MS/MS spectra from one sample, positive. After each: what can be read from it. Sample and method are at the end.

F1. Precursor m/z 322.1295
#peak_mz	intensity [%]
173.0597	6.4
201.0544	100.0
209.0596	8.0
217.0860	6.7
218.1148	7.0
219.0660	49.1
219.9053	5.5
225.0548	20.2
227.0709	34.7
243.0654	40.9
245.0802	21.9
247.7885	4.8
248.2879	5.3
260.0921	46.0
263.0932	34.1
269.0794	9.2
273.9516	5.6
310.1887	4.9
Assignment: Best ion formula, uncertain: C16H20NO6+. Retention time: 2.4 min.
Fragment ions: 269.0794 = C16H13O4+ (2 H2O + NH3 lost) | 263.0932 = C14H15O5+ (C2H5NO lost) | 260.0921 = C14H14NO4+ (C2H6O2 lost) | 245.0802 = C14H13O4+ (C2H7NO2 lost) | 243.0654 = C14H11O4+ (C2H9NO2 lost) | 227.0709 = C14H11O3+ (C2H9NO3 lost) | 225.0548 = C14H9O3+ (C2H11NO3 lost) | 219.0660 = C12H11O4+ | 217.0860 = C13H13O3+ | 209.0596 = C14H9O2+ | 201.0544 = C12H9O3+ | 173.0597 = C11H9O2+

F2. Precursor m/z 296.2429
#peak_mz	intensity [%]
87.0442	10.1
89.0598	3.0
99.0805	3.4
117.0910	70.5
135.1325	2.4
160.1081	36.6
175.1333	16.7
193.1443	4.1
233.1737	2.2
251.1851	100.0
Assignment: [M+NH4]+ of C14H30O5; best candidate, uncertain: CCOCC(C)OCC(C)OCC(C)OCC(C)O. Likely class: Organooxygen compounds. Retention time: 2.5 min.
Fragment ions: 251.1851 = C12H27O5+ (C2H7N lost) | 193.1443 = C9H21O4+ | 117.0910 = C6H13O2+ | 87.0442 = C4H7O2+
Structure candidates for C14H30O5 [M+NH4]+, most likely first: CCOCC(C)OCC(C)OCC(C)OCC(C)O 60% | 2-[2-[2-(2-ethoxypropoxy)propoxy]propoxy]propan-1-ol, CCOC(C)COC(C)COC(C)COC(C)CO 6% | none of these 34%

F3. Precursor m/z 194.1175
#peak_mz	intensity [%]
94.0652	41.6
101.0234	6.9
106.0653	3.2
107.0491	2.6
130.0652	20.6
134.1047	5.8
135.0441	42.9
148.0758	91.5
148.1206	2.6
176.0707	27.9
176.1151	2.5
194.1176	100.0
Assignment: Ion C11H16NO2+, likely [M+H]+ of C11H15NO2; structure open. Retention time: 2.7 min.
Fragment ions: 194.1176 = precursor | 148.0758 = C9H10NO+ (C2H6O lost) | 135.0441 = C8H7O2+ (C3H9N lost) | 130.0652 = C9H8N+ (C2H8O2 lost) | 94.0652 = C6H8N+
Structure candidates for C11H15NO2 [M+H]+, most likely first: Ethyl 2-(ethylamino)benzoate, CCNc1ccccc1C(=O)OCC 35% | none of these 65%

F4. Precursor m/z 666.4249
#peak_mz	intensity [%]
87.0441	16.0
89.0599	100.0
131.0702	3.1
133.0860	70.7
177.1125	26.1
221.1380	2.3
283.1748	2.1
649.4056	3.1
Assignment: Ion C29H64NO15+, likely [M+NH4]+ of C29H60O15; structure open. Retention time: 2.7 min.
Fragment ions: 177.1125 = C8H17O4+ | 133.0860 = C6H13O3+ | 89.0599 = C4H9O2+ | 87.0441 = C4H7O2+
Structure candidates for C29H60O15 [M+NH4]+, most likely first: COCCOCCOCCOCCOCCOCCOCCOCCOCCOCCOCCOCCOCCOCCO 16% | OCCOCCOCCOCCOCCOCCOCCCOCCOCCOCCOCCOCCOCCOCCO (in silico) 6% | none of these 78%

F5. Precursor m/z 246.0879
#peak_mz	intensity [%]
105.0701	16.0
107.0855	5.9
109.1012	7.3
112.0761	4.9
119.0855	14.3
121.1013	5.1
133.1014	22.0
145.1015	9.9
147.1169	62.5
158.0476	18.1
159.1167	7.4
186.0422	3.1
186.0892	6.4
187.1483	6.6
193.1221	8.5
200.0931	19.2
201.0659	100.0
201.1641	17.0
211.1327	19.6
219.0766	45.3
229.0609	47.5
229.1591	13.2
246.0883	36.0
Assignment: Tentatively Dipyrimicin B, COc1cc(C(N)=O)nc(-c2ccccn2)c1O or a related isomer (C12H11N3O3, [M+H]+). Retention time: 2.8 min.
Fragment ions: 246.0883 = precursor | 229.0609 = C12H9N2O3+ (NH3 lost) | 219.0766 = C11H11N2O3+ (HCN lost) | 201.0659 = C11H9N2O2+ (CH3NO lost) | 158.0476 = C9H6N2O+• | 119.0855 = C9H11+ | 105.0701 = C8H9+
Structure candidates for C12H11N3O3 [M+H]+, most likely first: Dipyrimicin B, COc1cc(C(N)=O)nc(-c2ccccn2)c1O 42% | none of these 58%

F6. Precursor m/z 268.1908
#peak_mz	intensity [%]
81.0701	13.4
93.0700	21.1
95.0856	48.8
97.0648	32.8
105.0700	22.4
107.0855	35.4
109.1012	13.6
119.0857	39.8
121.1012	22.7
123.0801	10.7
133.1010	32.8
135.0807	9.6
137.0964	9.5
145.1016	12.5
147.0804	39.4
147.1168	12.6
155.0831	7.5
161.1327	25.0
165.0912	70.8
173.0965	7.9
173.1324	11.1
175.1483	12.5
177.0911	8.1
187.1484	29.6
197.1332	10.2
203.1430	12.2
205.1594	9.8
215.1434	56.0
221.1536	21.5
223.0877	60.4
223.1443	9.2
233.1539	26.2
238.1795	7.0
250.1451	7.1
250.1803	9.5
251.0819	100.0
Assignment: Ion C15H26NO3+, likely [M+NH4]+ of C15H22O3; structure open. Retention time: 3.2 min.
Fragment ions: 250.1803 = C15H24NO2+ (H2O lost) | 238.1795 = C14H24NO2+ (CH2O lost) | 233.1539 = C15H21O2+ (H2O + NH3 lost) | 221.1536 = C14H21O2+ (CH5NO lost) | 215.1434 = C15H19O+ (2 H2O + NH3 lost) | 205.1594 = C14H21O+ (CH5NO2 lost) | 203.1430 = C14H19O+ (CH7NO2 lost) | 197.1332 = C15H17+ (H9NO3 lost) | 187.1484 = C14H19+ (CH7NO3 lost) | 175.1483 = C13H19+ (C2H7NO3 lost) | 173.1324 = C13H17+ (C2H9NO3 lost) | 173.0965 = C12H13O+ (C3H13NO2 lost) | 165.0912 = C10H13O2+ | 161.1327 = C12H17+ | 147.1168 = C11H15+ | 147.0804 = C10H11O+ | 145.1016 = C11H13+ | 137.0964 = C9H13O+ | 135.0807 = C9H11O+ | 133.1010 = C10H13+ | 123.0801 = C8H11O+ | 121.1012 = C9H13+ | 119.0857 = C9H11+ | 109.1012 = C8H13+ | 107.0855 = C8H11+ | 105.0700 = C8H9+ | 97.0648 = C6H9O+ | 95.0856 = C7H11+ | 93.0700 = C7H9+ | 81.0701 = C6H9+

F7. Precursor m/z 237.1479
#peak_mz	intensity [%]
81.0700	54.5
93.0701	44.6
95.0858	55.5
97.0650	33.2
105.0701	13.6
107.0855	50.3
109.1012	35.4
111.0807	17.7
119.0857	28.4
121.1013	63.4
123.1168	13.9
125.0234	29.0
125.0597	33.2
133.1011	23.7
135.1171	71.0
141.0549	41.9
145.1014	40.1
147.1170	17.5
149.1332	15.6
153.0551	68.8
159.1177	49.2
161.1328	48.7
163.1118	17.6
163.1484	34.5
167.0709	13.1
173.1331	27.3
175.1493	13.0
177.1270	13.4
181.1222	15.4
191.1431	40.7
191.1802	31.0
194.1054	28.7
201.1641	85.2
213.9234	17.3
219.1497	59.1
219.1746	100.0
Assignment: Best ion formula, uncertain: C14H21O3+. Retention time: 3.3 min.
Fragment ions: 191.1431 = C13H19O+ (CH2O2 lost) | 181.1222 = C11H17O2+ (C3H4O lost) | 177.1270 = C12H17O+ (C2H4O2 lost) | 175.1493 = C13H19+ (CH2O3 lost) | 173.1331 = C13H17+ (CH2O2 + H2O lost) | 167.0709 = C9H11O3+ (C5H10 lost) | 163.1484 = C12H19+ (C2H2O3 lost) | 163.1118 = C11H15O+ (C3H6O2 lost) | 161.1328 = C12H17+ (C2H4O3 lost) | 159.1177 = C12H15+ (C2H6O3 lost) | 153.0551 = C8H9O3+ (C6H12 lost) | 149.1332 = C11H17+ (C3H4O3 lost) | 147.1170 = C11H15+ (C3H6O3 lost) | 145.1014 = C11H13+ (C3H8O3 lost) | 141.0549 = C7H9O3+ (C7H12 lost) | 135.1171 = C10H15+ | 133.1011 = C10H13+ | 125.0597 = C7H9O2+ | 125.0234 = C6H5O3+ | 123.1168 = C9H15+ | 121.1013 = C9H13+ | 119.0857 = C9H11+ | 111.0807 = C7H11O+ | 109.1012 = C8H13+ | 107.0855 = C8H11+ | 105.0701 = C8H9+ | 97.0650 = C6H9O+ | 95.0858 = C7H11+ | 93.0701 = C7H9+ | 81.0700 = C6H9+

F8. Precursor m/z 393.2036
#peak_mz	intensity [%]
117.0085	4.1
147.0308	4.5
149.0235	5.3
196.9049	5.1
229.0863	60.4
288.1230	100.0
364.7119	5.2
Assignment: Best ion formula, uncertain: C20H34KO5+. This ion alone may not settle the call. Much of the strong signal is not assigned to this ion. Retention time: 3.4 min.

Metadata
Sample origin: Amycolatopsis
MS platform: Q-Exactive
Preparation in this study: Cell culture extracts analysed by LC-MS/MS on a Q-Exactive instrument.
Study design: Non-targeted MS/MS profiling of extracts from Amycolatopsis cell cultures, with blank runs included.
Method: Q-Exactive LC-MS/MS
Material: cell culture extract
Title: Amycolatopsis Extracts
Keywords: Amycolatopsis, LC-MS/MS, extracts
Repository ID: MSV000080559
